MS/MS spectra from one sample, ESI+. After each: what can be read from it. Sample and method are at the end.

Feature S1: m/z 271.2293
mz:81.070 ab:92 [C6H9+]
mz:93.072 ab:48
mz:95.086 ab:94 [C7H11+]
mz:105.070 ab:56 [C8H9+]
mz:107.085 ab:87 [C8H11+]
mz:109.101 ab:100 [C8H13+]
mz:119.086 ab:62 [C9H11+]
mz:121.100 ab:86 [C9H13+]
mz:123.115 ab:40 [C9H15+]
mz:133.101 ab:42 [C10H13+]
mz:147.115 ab:56
mz:159.118 ab:59
mz:161.134 ab:50
mz:215.182 ab:50
Tentative composition C16H31O3+. Confidence 0.56. tR 16.4 min.

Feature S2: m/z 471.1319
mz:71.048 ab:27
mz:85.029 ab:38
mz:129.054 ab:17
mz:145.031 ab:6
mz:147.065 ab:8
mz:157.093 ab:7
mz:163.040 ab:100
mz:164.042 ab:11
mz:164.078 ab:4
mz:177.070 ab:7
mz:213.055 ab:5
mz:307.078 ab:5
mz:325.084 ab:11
Likely metal adduct ion. Confidence 0.58. tR 5.9 min.

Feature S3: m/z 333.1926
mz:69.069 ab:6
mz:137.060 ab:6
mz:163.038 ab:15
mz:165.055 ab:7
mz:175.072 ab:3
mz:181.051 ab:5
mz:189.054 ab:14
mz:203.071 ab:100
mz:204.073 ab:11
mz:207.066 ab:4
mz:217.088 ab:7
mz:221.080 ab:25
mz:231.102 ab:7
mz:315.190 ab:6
Likely metal adduct ion. Confidence 0.58. tR 14.4 min.

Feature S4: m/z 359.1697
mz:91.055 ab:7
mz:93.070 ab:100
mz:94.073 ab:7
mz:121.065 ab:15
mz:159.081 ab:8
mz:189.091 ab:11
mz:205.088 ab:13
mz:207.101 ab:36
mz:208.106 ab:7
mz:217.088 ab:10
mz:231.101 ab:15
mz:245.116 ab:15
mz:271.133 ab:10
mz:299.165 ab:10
Probably not a sample metabolite as such: calcium adduct ion, CaC17H32O3Cl+. Confidence 0.51. tR 14.6 min.

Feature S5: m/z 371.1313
mz:67.054 ab:21 [C5H7+]
mz:95.049 ab:100 [C6H7O+]
mz:231.066 ab:31 [C13H11O4+]
mz:243.064 ab:14
mz:244.071 ab:12 [C12H10N3O3+]
mz:245.079 ab:22 [C14H13O4+]
mz:255.064 ab:8
mz:265.119 ab:8
mz:279.102 ab:12
mz:293.113 ab:14 [C14H17N2O5+ (C4H2N2 lost)]
mz:311.129 ab:20
mz:321.117 ab:8 [C14H17N4O5+ (C4H2 lost)]
mz:339.122 ab:30
mz:340.125 ab:9
Tentative composition C18H19N4O5+. Confidence 0.52. tR 12.1 min.

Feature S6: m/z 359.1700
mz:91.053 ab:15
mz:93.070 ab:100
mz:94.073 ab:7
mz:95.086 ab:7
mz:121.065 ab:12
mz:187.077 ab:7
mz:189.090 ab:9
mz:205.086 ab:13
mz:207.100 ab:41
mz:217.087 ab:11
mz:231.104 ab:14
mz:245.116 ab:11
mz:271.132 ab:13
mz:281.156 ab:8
Likely metal adduct ion. Confidence 0.53. tR 12.8 min.

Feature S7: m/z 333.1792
mz:69.069 ab:3
mz:137.061 ab:4 [C8H9O2+]
mz:163.040 ab:12 [C9H7O3+]
mz:165.056 ab:8 [C9H9O3+]
mz:177.090 ab:4 [C11H13O2+]
mz:181.049 ab:3
mz:189.055 ab:13 [C11H9O3+]
mz:203.071 ab:100 [C12H11O3+]
mz:204.075 ab:10
mz:205.083 ab:5
mz:217.087 ab:6 [C13H13O3+]
mz:221.080 ab:19 [C12H13O4+]
mz:231.099 ab:4
mz:315.195 ab:5
Tentative composition C18H25N2O4+. Confidence 0.55. tR 14.5 min.

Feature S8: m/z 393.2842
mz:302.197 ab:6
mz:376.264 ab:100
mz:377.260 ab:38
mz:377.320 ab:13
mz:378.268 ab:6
Tentative composition C21H37N4O3+. Much of the strong signal is not assigned to this ion. tR 23.9 min.

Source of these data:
Organism or sample type: Eremophila rugosa
Acquired on: micrOTOF-Q II
Material: leaf extract
Phylogenetic clade: h14
Setting: eremean
Study: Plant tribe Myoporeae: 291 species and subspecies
